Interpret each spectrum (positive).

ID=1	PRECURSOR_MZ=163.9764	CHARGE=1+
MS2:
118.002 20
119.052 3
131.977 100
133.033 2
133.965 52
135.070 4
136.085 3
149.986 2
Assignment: Reads as inorganic or metal-containing ion. A better scan would help confirm this. Elutes at 1185 s.

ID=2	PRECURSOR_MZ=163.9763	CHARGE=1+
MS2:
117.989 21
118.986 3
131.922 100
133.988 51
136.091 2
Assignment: Reads as inorganic or metal-containing ion. Elutes at 1067 s.

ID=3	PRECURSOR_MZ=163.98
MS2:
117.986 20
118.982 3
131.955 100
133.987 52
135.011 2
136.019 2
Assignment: Likely iron adduct ion: FeC6H6NO+. A better scan would help confirm this. Elutes at 1053 s.

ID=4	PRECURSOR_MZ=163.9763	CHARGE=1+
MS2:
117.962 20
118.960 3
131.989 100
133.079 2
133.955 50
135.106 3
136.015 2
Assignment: Reads as inorganic or metal-containing ion. A better scan would help confirm this. Elutes at 1029 s.

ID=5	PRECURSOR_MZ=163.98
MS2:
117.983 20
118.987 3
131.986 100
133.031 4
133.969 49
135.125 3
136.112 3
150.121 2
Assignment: Reads as inorganic or metal-containing ion. A better scan would help confirm this. Elutes at 1181 s.

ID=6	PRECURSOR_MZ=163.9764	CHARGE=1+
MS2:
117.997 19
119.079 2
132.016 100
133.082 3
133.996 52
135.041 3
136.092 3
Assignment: Reads as inorganic or metal-containing ion. A better scan would help confirm this. Elutes at 1099 s.

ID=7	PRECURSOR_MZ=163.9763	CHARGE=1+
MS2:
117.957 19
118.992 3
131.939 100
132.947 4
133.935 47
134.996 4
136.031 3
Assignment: Reads as inorganic or metal-containing ion. A better scan would help confirm this. Elutes at 1131 s.

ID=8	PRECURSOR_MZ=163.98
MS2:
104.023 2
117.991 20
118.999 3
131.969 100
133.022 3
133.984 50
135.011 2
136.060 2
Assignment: Reads as inorganic or metal-containing ion. A better scan would help confirm this. Elutes at 1000 s.

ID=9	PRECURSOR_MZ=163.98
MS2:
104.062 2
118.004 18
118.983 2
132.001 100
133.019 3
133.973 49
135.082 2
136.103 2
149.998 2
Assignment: Reads as inorganic or metal-containing ion. A better scan would help confirm this. Elutes at 1090 s.

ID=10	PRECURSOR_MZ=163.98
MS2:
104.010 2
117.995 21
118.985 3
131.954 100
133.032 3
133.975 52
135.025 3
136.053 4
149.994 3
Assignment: Likely iron adduct ion: FeC6H6NO+. A better scan would help confirm this. Elutes at 1144 s.

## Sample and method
MS platform: LTQ Orbitrap Velos (Thermo Scientific)
Preparation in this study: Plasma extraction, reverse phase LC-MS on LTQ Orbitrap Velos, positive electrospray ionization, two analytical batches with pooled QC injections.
Run type: pooled QC
Data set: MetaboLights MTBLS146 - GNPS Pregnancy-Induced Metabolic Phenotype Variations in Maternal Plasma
Tags: Homo sapiens
